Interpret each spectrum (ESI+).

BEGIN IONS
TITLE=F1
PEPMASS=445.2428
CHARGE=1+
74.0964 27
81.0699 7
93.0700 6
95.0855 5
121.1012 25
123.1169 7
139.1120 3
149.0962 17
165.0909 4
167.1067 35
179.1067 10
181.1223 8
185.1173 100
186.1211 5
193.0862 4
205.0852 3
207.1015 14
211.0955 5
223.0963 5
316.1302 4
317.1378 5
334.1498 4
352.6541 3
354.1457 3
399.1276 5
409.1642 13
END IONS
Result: Small ions: 167.1067 C10H15O2+, 149.0962 C10H13O+, 123.1169 C9H15+, 95.0855 C7H11+, 93.0700 C7H9+, 81.0699 C6H9+, 74.0964 C4H12N+. Formula: undetermined. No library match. Elutes at 191 s.

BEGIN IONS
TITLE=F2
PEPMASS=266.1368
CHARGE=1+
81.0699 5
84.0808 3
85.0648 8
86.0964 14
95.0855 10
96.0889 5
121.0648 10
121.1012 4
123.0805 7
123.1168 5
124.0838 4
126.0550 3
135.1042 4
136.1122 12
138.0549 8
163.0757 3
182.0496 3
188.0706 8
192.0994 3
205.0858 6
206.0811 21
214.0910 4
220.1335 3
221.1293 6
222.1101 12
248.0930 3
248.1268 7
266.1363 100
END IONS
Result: Mass differences fit H2O to 248.1268. Small ions: 138.0549 C7H8NO2+, 136.1122 C9H14N+, 123.0805 C8H11O+, 121.0648 C8H9O+, 95.0855 C7H11+, 86.0964 C5H12N+, 85.0648 C5H9O+, 81.0699 C6H9+. Formula: undetermined. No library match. Elutes at 193 s.

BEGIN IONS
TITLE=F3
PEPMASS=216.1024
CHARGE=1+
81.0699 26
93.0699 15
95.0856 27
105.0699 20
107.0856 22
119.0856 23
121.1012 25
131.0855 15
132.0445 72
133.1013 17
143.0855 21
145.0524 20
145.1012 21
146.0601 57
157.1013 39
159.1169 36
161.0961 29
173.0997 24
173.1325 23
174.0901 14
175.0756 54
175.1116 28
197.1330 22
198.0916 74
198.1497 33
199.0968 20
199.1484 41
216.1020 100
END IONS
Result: Mass differences fit H2O to 198.0916. Fragment formulas: 198.0916 C13H12NO+, 175.0756 C11H11O2+, 161.0961 C11H13O+, 157.1013 C12H13+, 146.0601 C9H8NO+, 132.0445 C8H6NO+. Ion formula probably C13H14NO2+. Elutes at 195 s.

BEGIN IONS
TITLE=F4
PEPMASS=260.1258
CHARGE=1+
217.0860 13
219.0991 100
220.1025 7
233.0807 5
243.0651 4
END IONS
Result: Ion formula probably C13H19NNaO3+. This ion alone may not settle the call. Elutes at 211 s.

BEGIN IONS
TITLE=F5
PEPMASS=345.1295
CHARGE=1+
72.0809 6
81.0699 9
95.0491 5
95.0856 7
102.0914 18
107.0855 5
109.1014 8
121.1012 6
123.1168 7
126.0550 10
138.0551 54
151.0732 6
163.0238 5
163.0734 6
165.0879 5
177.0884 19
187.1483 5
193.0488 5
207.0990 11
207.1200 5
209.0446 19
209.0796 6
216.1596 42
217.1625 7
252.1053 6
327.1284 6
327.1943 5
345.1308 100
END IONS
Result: Ion formula probably C17H22NaO6+. This scan alone may not settle the call. Elutes at 212 s.

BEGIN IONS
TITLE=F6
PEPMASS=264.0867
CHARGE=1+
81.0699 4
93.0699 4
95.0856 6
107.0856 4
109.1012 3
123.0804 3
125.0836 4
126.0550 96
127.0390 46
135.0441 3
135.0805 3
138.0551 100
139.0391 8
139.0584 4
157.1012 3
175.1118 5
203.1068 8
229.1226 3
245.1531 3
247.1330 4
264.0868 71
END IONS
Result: [M+H]+ of C13H13NO5; best candidate, uncertain: Cc1cc(O)c(Cc2c(O)cc(C)oc2=O)c(=O)[nH]1. Elutes at 232 s.
Chance of each structure for C13H13NO5 [M+H]+: Cc1cc(O)c(Cc2c(O)cc(C)oc2=O)c(=O)[nH]1: 0.52 | other: 0.48

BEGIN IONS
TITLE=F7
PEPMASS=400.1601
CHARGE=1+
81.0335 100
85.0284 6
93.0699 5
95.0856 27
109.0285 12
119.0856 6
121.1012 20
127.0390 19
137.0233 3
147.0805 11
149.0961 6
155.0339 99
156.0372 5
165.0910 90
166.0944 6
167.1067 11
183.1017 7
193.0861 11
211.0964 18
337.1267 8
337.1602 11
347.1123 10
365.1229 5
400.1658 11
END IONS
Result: Ion formula probably C18H26NO9+. Elutes at 253 s.

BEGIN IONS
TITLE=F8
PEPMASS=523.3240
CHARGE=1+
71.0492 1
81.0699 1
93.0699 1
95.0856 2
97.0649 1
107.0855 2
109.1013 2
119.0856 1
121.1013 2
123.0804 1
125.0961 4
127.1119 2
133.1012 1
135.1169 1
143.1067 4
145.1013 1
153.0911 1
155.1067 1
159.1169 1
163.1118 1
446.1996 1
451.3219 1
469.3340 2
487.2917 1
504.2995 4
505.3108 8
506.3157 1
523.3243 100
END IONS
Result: Small ions: 163.1118 C11H15O+, 143.1067 C8H15O2+, 127.1119 C8H15O+, 125.0961 C8H13O+, 109.1013 C8H13+, 107.0855 C8H11+, 95.0856 C7H11+, 81.0699 C6H9+. Candidate ion formulas, none certain: C24H47N2O10+ (score 0.16, explains 77%). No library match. Elutes at 258 s.

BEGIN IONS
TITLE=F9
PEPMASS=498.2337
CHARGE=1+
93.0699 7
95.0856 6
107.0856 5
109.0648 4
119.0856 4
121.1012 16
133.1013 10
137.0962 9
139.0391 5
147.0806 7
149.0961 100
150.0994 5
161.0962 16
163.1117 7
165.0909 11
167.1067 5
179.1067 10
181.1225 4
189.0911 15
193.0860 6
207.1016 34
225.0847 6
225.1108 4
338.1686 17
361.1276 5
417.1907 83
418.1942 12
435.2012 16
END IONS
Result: Ion formula probably C24H36NO10+. Elutes at 258 s.

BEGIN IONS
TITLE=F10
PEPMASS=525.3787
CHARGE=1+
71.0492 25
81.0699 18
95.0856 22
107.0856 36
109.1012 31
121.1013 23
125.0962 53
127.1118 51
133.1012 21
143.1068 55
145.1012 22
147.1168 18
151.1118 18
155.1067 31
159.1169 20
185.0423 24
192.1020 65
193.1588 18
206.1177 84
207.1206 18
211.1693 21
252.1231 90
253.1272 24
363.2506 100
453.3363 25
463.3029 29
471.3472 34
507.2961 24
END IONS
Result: Mass differences fit 3 H2O to 471.3472. Ion formula probably C30H53O7+. Elutes at 268 s.

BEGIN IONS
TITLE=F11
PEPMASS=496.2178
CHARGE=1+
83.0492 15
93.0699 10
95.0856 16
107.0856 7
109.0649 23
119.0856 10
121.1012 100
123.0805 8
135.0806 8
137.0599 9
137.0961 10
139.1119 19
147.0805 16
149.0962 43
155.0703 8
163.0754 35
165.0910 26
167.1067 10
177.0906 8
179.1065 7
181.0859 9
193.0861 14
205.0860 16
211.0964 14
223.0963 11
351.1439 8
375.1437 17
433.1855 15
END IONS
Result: Fragment formulas: 165.0910 C10H13O2+, 163.0754 C10H11O2+, 149.0962 C10H13O+, 109.0649 C7H9O+. Likely formula C24H30O10 ([M+NH4]+, ion C24H34NO10+). Elutes at 269 s.

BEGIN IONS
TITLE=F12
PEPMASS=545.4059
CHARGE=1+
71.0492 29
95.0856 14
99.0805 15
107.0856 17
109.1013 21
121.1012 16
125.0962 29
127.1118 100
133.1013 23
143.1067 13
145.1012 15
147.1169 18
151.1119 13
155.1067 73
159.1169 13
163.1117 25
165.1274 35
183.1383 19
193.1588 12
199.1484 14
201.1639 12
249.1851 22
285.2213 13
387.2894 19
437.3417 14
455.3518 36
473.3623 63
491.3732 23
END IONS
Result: Mass differences fit 3 H2O to 491.3732. Ion formula probably C30H57O8+. This ion alone may not settle the call. Elutes at 270 s.

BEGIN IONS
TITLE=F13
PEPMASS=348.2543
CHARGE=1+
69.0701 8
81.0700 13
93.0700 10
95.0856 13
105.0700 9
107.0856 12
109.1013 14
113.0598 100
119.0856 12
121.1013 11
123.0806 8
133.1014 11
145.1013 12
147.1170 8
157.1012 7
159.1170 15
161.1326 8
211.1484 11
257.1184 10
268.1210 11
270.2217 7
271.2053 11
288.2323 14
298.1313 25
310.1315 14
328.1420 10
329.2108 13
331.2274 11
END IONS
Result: Mass differences fit NH3 to 331.2274, C2H4O2 to 288.2323. Ion formula probably C21H34NO3+. This ion alone may not settle the call. Elutes at 304 s.

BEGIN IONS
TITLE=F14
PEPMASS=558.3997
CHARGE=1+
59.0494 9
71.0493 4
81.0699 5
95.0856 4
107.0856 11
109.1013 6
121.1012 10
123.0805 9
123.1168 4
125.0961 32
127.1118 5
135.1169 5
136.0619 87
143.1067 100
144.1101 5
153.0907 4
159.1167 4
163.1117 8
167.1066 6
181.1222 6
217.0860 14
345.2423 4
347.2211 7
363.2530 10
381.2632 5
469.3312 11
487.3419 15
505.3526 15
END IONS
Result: Main product ions: 143.1067 C8H15O2+, 125.0961 C8H13O+. Ion formula probably C30H56NO8+. Elutes at 313 s.

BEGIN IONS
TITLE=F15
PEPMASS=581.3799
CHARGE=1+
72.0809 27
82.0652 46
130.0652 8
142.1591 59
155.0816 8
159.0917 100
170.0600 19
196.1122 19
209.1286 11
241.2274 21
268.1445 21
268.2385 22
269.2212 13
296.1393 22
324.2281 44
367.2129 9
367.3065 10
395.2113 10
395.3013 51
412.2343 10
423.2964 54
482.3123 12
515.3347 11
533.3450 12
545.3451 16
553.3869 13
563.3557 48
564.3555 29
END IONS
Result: Small ions: 159.0917 C10H11N2+, 155.0816 C7H11N2O2+, 142.1591 C9H20N+, 130.0652 C9H8N+, 82.0652 C5H8N+, 72.0809 C4H10N+. Candidate ion formulas, none certain: C32H49N6O4+ (score 0.09, explains 87%). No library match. Elutes at 314 s.

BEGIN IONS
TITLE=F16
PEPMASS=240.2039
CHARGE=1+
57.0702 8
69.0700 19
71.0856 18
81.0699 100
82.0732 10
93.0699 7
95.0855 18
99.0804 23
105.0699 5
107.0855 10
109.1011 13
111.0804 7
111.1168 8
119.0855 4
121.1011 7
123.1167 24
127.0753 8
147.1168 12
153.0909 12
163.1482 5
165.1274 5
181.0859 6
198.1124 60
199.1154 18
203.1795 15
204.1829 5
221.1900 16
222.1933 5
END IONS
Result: Likely formula C15H26O2 ([M+H]+, ion C15H27O2+). The selected precursor is its M+1 isotope peak. Elutes at 318 s.

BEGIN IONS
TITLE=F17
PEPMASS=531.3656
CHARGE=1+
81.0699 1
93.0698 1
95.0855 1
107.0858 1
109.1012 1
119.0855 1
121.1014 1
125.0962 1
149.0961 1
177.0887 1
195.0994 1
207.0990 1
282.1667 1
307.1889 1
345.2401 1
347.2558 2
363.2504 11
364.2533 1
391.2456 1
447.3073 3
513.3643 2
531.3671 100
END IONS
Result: Fragment formulas: 447.3073 C25H44NaO5+, 363.2504 C20H36NaO4+, 347.2558 C20H36NaO3+, 307.1889 C16H28NaO4+, 195.0994 C9H16NaO3+, 81.0699 C6H9+. Likely formula C30H52O6 ([M+Na]+, ion C30H52NaO6+). Likely class: Prenol lipids. Elutes at 325 s.

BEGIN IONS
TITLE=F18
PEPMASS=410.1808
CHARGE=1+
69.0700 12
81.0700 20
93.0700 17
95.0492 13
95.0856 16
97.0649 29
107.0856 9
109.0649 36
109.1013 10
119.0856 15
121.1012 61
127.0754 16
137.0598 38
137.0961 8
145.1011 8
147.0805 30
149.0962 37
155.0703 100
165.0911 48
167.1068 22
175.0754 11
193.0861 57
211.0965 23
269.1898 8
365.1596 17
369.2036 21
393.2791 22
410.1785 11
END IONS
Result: Mass differences fit CH3NO to 365.1596. Ion formula probably C20H28NO8+. Elutes at 327 s.

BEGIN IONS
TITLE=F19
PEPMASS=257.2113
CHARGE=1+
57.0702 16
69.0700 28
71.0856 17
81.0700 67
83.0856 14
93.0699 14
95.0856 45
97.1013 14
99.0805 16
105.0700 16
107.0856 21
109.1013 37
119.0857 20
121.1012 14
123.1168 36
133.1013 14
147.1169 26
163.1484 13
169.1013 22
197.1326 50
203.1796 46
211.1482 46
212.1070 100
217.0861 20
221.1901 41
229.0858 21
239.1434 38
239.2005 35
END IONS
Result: Mass differences fit H2O to 239.2005, 2 H2O to 221.1901, 3 H2O to 203.1796. Likely formula C15H28O3 ([M+H]+, ion C15H29O3+). Elutes at 330 s.

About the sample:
Species: Alternaria
MS platform: Q Exactive
Material: fungal culture extract
Extract: ethyl acetate
Time: 3 weeks
Method: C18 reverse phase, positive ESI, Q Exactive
Data set: Chemical and Genetic Fungal Diversity
Keywords: LCMS, ALTERNARIA
